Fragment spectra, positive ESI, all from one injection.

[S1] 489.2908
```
87.043;5 <C4H7O2+>
88.019;5
89.059;58 <C4H9O2+>
101.059;10 <C5H9O2+>
133.085;69 <C6H13O3+>
145.085;11 <C7H13O3+>
170.219;4
177.110;10 <C8H17O4+>
193.049;5 <C10H9O4+>
269.280;7
354.382;5
365.144;9
409.173;100
```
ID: Tentative composition C21H45O12+. This scan alone may not settle the call. Estimated probability 0.71. It comes off at 3.4 min.
Possible structures for C21H44O12 [M+H]+ (probability): OCCOCCOCC(COCCOCCO)(COCCOCCO)COCCOCCO 30% | OCCOCCOCCOCC(COCCOCCOCCO)OCCOCCOCCO 3% | something else 67%

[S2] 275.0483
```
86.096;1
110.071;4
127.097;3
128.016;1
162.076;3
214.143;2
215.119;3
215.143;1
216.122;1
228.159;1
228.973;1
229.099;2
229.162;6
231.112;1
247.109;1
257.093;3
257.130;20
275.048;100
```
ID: Unknown. It comes off at 2.5 min.

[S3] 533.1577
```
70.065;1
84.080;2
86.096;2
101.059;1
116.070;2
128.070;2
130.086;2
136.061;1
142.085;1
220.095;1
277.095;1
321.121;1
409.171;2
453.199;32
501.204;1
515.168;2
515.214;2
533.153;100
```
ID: Losses from the precursor: SO3 to 453.199. Fragments with one fitting formula: 128.070 C6H10NO2+, 116.070 C5H10NO2+, 86.096 C5H12N+, 84.080 C5H10N+. It comes off at 3.1 min.

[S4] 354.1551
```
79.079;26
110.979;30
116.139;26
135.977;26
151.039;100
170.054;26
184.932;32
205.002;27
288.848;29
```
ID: The ion is C17H24NO7+. This scan alone may not settle the call. It comes off at 2.8 min.

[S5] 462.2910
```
89.059;67 <C4H9O2+>
101.059;26 <C5H9O2+>
107.070;9 <C4H11O3+>
130.085;6
133.085;100 <C6H13O3+>
145.085;36 <C7H13O3+>
151.096;8 <C6H15O4+>
177.112;13 <C8H17O4+>
189.111;6 <C9H17O4+>
195.123;11
205.090;7
207.122;7 <C9H19O5+>
259.118;76
301.140;22
302.124;36
420.187;22
430.158;5
444.171;9
```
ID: C19H44NO11+; most likely C19H40O11 as [M+NH4]+. No structure assigned. This scan alone may not settle the call. Estimated probability 0.92. It comes off at 3.2 min.
Possible structures for C19H40O11 [M+NH4]+ (probability): OCCOCCOCCOCCOCC(O)COCCOCCOCCOCCO (in silico) 5% | OCCOCCOCCOCCOCCOCC(O)COCCOCCOCCO (in silico) 5% | something else 90%

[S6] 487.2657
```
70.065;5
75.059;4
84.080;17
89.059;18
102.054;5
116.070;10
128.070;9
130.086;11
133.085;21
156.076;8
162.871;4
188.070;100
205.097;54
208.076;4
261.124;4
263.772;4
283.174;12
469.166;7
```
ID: Fragments with one fitting formula: 156.076 C6H10N3O2+, 133.085 C6H13O3+, 130.086 C6H12NO2+, 128.070 C6H10NO2+, 116.070 C5H10NO2+, 102.054 C4H8NO2+, 89.059 C4H9O2+, 84.080 C5H10N+, 70.065 C4H8N+. It comes off at 2.3 min.

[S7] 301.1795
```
121.064;19 <C8H9O+ loss of C11H16O2>
135.080;8 <C9H11O+ loss of C10H14O2>
147.080;9 <C10H11O+ loss of C9H14O2>
149.095;9 <C10H13O+ loss of C9H12O2>
173.096;12 <C12H13O+ loss of C7H12O2>
187.111;6 <C13H15O+ loss of C6H10O2>
241.121;9 <C16H17O2+ loss of C3H8O>
241.157;9 <C17H21O+ loss of C2H4O2>
255.136;9 <C17H19O2+ loss of C2H6O>
255.174;8 <C18H23O+ loss of CH2O2>
255.209;8
265.158;16 <C19H21O+ loss of 2 H2O>
273.147;7 <C17H21O3+ loss of C2H4>
283.097;12
283.133;11
283.169;45
283.205;6
301.179;100 <C19H25O3+ (precursor)>
```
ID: The ion is C19H25O3+. Estimated probability 1.00. It comes off at 0.5 min.
Possible structures for C19H24O3 [M+H]+ (probability): CC12C=CC(=O)C=C1CCC1C2C(O)CC2(C)C(=O)CCC12 12% | Testolactone, CC12CCC3C(CCC4=CC(=O)C=CC43C)C1CCC(=O)O2 5% | something else 83%

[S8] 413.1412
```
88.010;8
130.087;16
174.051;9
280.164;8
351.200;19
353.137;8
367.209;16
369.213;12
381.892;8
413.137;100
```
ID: The ion is C15H21N6O8+. This scan alone may not settle the call. It comes off at 2.5 min.

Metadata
Source given for the study: environmental samples
MS platform: LTQ Orbitrap Elite
Method: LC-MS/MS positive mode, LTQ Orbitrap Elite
Material: seawater or river water
Setting: river water (Tijuana River)
Latitude and longitude as deposited: 32.55 N, 117.08 W
Site: Tijuana River
Extract: PPL solid-phase extraction
Project: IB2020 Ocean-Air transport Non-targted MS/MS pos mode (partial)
